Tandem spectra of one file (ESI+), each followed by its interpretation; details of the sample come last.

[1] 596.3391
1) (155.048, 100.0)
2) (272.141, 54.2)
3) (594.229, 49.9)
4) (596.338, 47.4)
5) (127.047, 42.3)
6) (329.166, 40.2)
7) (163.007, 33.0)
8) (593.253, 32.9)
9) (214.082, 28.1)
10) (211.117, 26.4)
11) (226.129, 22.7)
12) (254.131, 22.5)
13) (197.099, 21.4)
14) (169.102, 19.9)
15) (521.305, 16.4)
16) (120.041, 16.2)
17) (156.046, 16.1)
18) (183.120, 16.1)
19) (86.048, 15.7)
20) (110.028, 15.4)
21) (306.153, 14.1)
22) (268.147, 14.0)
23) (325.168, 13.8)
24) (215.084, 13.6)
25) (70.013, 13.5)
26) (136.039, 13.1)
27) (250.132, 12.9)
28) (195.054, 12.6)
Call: Neutral losses: C2H5NO2 to 521.305. Fragments with one fitting formula: 169.102 C13H13+. Retention 2.7 min.

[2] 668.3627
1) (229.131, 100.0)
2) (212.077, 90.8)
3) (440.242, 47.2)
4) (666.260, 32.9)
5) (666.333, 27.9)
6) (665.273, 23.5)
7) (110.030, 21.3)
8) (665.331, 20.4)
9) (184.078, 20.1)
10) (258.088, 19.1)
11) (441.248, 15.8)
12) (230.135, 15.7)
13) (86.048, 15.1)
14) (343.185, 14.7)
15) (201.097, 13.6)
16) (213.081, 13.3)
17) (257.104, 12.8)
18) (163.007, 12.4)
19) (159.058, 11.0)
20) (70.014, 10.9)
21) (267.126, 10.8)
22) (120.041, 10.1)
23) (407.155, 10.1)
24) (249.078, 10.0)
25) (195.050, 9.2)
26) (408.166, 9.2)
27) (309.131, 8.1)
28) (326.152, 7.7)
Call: Unassigned. Retention 3.0 min.

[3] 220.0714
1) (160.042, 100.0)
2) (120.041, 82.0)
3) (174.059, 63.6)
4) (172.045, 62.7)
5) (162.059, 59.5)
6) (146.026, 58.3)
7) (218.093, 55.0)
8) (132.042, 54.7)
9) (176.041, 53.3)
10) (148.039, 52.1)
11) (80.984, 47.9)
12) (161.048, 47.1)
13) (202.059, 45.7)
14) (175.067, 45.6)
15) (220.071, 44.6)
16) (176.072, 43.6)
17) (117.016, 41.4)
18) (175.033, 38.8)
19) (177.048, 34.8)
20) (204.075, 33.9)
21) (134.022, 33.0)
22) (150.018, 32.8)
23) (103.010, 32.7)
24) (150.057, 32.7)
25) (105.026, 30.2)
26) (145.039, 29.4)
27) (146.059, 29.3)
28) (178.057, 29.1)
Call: Neutral losses: C2H5NO2 to 145.039. Retention 3.2 min.

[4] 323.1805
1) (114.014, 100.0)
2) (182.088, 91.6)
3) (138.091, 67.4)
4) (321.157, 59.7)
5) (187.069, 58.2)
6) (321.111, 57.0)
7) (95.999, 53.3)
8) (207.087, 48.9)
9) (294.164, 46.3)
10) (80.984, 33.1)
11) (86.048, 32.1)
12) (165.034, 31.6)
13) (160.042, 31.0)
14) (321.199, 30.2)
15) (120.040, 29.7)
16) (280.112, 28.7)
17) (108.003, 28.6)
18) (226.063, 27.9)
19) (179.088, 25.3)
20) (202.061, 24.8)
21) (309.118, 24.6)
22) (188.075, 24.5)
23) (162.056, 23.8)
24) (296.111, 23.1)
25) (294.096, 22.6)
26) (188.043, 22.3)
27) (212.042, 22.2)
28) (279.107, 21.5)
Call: Ranked ion formulas (unconfirmed): C17H27N2O2S+, score 0.13. Retention 3.3 min.

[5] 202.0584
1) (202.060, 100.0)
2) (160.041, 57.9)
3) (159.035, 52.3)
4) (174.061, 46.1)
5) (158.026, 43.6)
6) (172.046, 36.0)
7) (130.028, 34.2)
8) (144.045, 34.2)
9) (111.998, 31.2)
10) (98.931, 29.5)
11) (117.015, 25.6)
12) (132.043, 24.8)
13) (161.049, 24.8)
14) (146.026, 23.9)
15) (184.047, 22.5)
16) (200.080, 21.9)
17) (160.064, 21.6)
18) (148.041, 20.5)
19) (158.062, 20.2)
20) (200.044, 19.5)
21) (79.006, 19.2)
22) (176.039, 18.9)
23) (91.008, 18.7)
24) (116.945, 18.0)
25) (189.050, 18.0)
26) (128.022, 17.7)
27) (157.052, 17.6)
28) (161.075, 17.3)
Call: Neutral losses: H2O to 184.047. Retention 3.3 min.

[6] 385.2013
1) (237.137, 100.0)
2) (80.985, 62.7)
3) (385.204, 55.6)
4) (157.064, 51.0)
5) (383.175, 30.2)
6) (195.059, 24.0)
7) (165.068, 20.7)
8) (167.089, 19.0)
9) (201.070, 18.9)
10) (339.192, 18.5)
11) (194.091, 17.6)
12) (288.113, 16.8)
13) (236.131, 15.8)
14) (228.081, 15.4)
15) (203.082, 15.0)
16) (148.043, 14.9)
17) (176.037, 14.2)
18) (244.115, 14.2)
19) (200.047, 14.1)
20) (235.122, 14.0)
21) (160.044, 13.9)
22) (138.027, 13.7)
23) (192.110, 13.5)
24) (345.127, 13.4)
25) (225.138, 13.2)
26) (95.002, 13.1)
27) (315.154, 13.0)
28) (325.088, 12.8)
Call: Not annotated. Retention 4.3 min.

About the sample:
Source: Paenibacillus peoriae
Acquired on: impact HD
This injection: extract: 50% methanol in water; material: ground coffee culture extract; time: day 2
Dataset: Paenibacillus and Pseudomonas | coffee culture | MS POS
